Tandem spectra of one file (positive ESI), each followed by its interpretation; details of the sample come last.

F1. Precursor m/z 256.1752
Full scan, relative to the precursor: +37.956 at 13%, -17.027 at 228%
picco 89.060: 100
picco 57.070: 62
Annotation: Ion formula probably C10H26NO6+. A better scan would help confirm this. (p = 0.81). It comes off at 290 s. Energy setting: 50.
Annotated peaks: 57.070 C4H9+; 89.060 C4H9O2+

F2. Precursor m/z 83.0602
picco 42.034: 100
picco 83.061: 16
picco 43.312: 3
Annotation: Ion formula C4H7N2+; adduct and structure open. A better scan would help confirm this. (p = 0.98). It comes off at 293 s. Energy setting: 50.
Annotated peaks: 42.034 C2H4N+; 83.061 C4H7N2+ precursor

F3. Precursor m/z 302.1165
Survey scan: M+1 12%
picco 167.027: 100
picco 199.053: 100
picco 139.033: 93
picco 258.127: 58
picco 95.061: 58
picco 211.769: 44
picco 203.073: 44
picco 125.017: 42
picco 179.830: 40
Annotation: Likely formula C12H19N3O4S ([M+H]+, ion C12H20N3O4S+). Likely class: Carboxylic acids and derivatives. (p = 0.72). It comes off at 289 s. Energy setting: 50.
Annotated peaks: 95.061 C5H7N2+; 125.017 C5H5N2S+; 139.033 C6H7N2S+; 167.027 C7H7N2OS+; 199.053 C8H11N2O2S+; 203.073 C9H15O3S+; 258.127 C11H20N3O2S+
Structure candidates for C12H19N3O4S [M+H]+, most likely first: COC(=O)CSc1ncc(CC(C(=O)[O-])[N+](C)(C)C)[nH]1 (in silico), p=0.20; something else, p=0.80

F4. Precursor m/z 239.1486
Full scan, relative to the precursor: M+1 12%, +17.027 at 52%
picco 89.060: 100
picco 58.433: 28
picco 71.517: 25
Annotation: [M+H]+ of C10H22O6; best candidate, uncertain: pentaethylene glycol, OCCOCCOCCOCCOCCO. A better scan would help confirm this. (p = 0.61). It comes off at 293 s. Energy setting: 50.
Annotated peaks: 89.060 C4H9O2+
Structure candidates for C10H22O6 [M+H]+, most likely first: pentaethylene glycol, OCCOCCOCCOCCOCCO, p=0.61; something else, p=0.39

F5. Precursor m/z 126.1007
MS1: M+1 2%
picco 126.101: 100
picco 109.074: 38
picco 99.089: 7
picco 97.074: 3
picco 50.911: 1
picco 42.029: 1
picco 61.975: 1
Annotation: Mass differences fit NH3 to 109.074, HCN to 99.089. No confident formula. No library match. It comes off at 292 s. Energy setting: 50.

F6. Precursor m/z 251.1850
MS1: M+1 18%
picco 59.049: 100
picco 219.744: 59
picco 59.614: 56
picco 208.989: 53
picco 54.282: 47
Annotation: Ion formula probably C12H27O5+. A better scan would help confirm this. Some main peaks are unassigned, so the spectrum may be mixed. It comes off at 290 s. Energy setting: 50.

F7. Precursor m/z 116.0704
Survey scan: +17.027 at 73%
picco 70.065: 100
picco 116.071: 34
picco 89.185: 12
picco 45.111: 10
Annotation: Likely formula C5H9NO2 ([M+H]+, ion C5H10NO2+). Likely class: Carboxylic acids and derivatives. A better scan would help confirm this. (p = 0.83). It comes off at 292 s. Energy setting: 50.
Annotated peaks: 70.065 C4H8N+; 116.071 C5H10NO2+ precursor
Structure candidates for C5H9NO2 [M+H]+, most likely first: Proline, O=C(O)C1CCCN1, p=0.33; Allylglycine, C=CCC(N)C(=O)O, p=0.04; something else, p=0.63

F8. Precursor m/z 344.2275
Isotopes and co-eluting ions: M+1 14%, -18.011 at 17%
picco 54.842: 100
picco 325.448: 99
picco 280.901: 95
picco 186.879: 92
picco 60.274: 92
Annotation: Ion formula probably C14H34NO8+. A better scan would help confirm this. Some main peaks are unassigned, so the spectrum may be mixed. It comes off at 291 s. Energy setting: 50.

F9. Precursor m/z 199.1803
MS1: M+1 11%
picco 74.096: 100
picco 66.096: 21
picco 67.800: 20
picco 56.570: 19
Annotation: Likely formula C11H22N2O ([M+H]+, ion C11H23N2O+). A better scan would help confirm this. (p = 0.87). It comes off at 289 s. Energy setting: 50.
Annotated peaks: 74.096 C4H12N+
Structure candidates for C11H22N2O [M+H]+, most likely first: 3-cyclohexyl-1,1-diethylurea, CCN(CC)C(=O)NC1CCCCC1, p=0.35; something else, p=0.65

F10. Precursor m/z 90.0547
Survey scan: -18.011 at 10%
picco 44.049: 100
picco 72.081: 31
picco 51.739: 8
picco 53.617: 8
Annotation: [M+H]+ of C3H7NO2; best candidate, uncertain: Alanine, CC(N)C(=O)O. Likely class: Carboxylic acids and derivatives. (p = 0.51). It comes off at 289 s. Energy setting: 50.
Annotated peaks: 44.049 C2H6N+
Structure candidates for C3H7NO2 [M+H]+, most likely first: Alanine, CC(N)C(=O)O, p=0.51; Sarcosine, CNCC(=O)O, p=0.13; something else, p=0.36

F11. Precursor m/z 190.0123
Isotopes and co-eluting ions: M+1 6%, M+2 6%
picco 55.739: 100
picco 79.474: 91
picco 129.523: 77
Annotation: Ion formula C5H5KN5O+; adduct and structure open. This ion alone may not settle the call. Some main peaks are unassigned, so the spectrum may be mixed. It comes off at 292 s. Energy setting: 50.

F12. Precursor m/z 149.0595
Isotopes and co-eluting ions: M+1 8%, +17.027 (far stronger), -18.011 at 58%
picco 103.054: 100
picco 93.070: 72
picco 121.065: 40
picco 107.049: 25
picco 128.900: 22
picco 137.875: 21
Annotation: Likely formula C9H8O2 ([M+H]+, ion C9H9O2+). (p = 0.82). It comes off at 291 s. Energy setting: 50.
Annotated peaks: 93.070 C7H9+; 103.054 C8H7+; 107.049 C7H7O+; 121.065 C8H9O+

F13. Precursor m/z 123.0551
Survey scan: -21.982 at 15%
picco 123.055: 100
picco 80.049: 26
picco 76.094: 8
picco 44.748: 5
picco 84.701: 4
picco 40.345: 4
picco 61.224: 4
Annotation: Likely formula C6H6N2O ([M+H]+, ion C6H7N2O+). A better scan would help confirm this. (p = 0.81). It comes off at 289 s. Energy setting: 50.
Annotated peaks: 80.049 C5H6N+; 123.055 C6H7N2O+ precursor
Structure candidates for C6H6N2O [M+H]+, most likely first: Nicotinamide, NC(=O)c1cccnc1, p=0.39; Isonicotinamide, NC(=O)c1ccncc1, p=0.07; 4H-pyrrolo[1,2-e][1,2,5]oxadiazine, C1=NOc2cccn2C1, p=0.04; something else, p=0.50

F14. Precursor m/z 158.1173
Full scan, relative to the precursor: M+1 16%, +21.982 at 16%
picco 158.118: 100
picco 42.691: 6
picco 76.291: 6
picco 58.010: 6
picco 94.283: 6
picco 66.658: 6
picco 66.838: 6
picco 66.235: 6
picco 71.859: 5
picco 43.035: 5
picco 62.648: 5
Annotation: Ion formula C8H16NO2+; adduct and structure open. A better scan would help confirm this. It comes off at 293 s. Energy setting: 50.

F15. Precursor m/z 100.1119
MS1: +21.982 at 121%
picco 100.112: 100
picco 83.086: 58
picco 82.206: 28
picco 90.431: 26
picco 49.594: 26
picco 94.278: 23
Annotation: Ion formula C6H14N+; adduct and structure open. A better scan would help confirm this. It comes off at 289 s. Energy setting: 50.

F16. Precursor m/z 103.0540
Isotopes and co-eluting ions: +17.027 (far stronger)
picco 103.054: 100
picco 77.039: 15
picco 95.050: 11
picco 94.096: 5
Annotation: Ion formula C8H7+; adduct and structure open. Possibly formed in the source. It comes off at 291 s. Energy setting: 50.

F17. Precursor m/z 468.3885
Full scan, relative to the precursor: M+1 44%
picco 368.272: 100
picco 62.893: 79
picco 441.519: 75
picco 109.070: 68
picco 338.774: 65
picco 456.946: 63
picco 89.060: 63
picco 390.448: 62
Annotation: Ion formula probably C24H54NO7+. A better scan would help confirm this. Some main peaks are unassigned, so the spectrum may be mixed. It comes off at 293 s. Energy setting: 50.

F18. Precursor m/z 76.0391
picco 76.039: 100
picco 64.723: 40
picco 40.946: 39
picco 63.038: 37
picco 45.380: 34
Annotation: Ion formula C2H6NO2+; adduct and structure open. A better scan would help confirm this. Some main peaks are unassigned, so the spectrum may be mixed. It comes off at 293 s. Energy setting: 50.

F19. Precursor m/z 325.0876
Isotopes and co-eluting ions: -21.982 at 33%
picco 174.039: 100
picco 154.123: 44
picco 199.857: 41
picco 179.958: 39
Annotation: Ion formula C10H10N10NaO2+; adduct and structure open. This ion alone may not settle the call. Some main peaks are unassigned, so the spectrum may be mixed. It comes off at 293 s. Energy setting: 50.

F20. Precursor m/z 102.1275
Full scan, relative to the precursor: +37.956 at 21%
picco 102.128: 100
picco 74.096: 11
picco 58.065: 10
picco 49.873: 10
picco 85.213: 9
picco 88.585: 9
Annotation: Likely formula C6H15N ([M+H]+, ion C6H16N+). It comes off at 291 s. Energy setting: 50.

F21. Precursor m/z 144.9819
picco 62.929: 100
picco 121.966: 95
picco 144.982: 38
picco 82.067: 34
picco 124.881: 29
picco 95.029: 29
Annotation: Reads as inorganic or metal-containing ion. (p = 0.65). It comes off at 289 s. Energy setting: 50.

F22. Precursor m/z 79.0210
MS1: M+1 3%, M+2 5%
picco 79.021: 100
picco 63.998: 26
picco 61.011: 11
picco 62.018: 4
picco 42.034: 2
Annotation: C2H6OS, seen as [M+H]+; assigned to Dimethyl sulfoxide, C[S+](C)[O-]. (p = 0.90). It comes off at 291 s. Energy setting: 50.
Annotated peaks: 61.011 C2H5S+; 79.021 C2H7OS+ precursor
Structure candidates for C2H6OS [M+H]+, most likely first: Dimethyl sulfoxide, C[S+](C)[O-], p=0.90; something else, p=0.10

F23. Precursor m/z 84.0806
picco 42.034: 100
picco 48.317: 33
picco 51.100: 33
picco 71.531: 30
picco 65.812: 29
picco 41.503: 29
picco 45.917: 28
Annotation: Ion formula C5H10N+; adduct and structure open. A better scan would help confirm this. Some main peaks are unassigned, so the spectrum may be mixed. It comes off at 289 s. Energy setting: 50.

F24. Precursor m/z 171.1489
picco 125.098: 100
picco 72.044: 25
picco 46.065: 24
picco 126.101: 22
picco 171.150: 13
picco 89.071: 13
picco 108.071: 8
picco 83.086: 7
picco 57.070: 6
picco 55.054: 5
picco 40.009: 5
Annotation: Likely formula C9H18N2O ([M+H]+, ion C9H19N2O+). The spectrum may be mixed. It comes off at 293 s. Energy setting: 50.

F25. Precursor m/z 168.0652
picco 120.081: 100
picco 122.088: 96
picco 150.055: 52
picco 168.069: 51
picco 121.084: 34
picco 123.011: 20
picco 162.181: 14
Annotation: Mass differences fit H2O to 150.055. Fragments with one fitting formula: 120.081 C8H10N+. Commonly read as 120.081 (phenylalanine immonium), though other structures fit. No confident formula. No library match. The spectrum may be mixed. It comes off at 291 s. Energy setting: 50.

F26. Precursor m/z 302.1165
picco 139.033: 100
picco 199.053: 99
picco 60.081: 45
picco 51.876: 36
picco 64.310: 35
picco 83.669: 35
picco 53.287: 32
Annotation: Ion formula probably C12H20N3O4S+. (p = 0.57). It comes off at 293 s. Energy setting: 50.
Annotated peaks: 60.081 C3H10N+; 139.033 C6H7N2S+; 199.053 C8H11N2O2S+

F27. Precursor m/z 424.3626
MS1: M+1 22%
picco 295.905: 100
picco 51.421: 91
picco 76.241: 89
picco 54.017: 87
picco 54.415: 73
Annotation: Ion formula probably C22H50NO6+. A better scan would help confirm this. Some main peaks are unassigned, so the spectrum may be mixed. It comes off at 289 s. Energy setting: 50.

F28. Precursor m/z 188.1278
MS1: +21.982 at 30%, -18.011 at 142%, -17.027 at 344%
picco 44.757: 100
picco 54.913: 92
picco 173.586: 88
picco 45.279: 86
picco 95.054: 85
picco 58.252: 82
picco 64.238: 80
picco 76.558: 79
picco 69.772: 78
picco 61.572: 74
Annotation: Ion formula C9H18NO3+; adduct and structure open. A better scan would help confirm this. Some main peaks are unassigned, so the spectrum may be mixed. It comes off at 292 s. Energy setting: 50.

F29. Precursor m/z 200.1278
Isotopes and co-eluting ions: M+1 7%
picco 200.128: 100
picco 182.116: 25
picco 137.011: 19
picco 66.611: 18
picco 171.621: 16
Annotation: Ion formula C10H18NO3+; adduct and structure open. A better scan would help confirm this. It comes off at 290 s. Energy setting: 50.

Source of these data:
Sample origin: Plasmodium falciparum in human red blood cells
Acquired on: Thermo Orbitrap Exploris 240
Material: red blood cells
Dose: 41 µM
Strain: PfD7-GFP
Time: 12 h
Health: infected
This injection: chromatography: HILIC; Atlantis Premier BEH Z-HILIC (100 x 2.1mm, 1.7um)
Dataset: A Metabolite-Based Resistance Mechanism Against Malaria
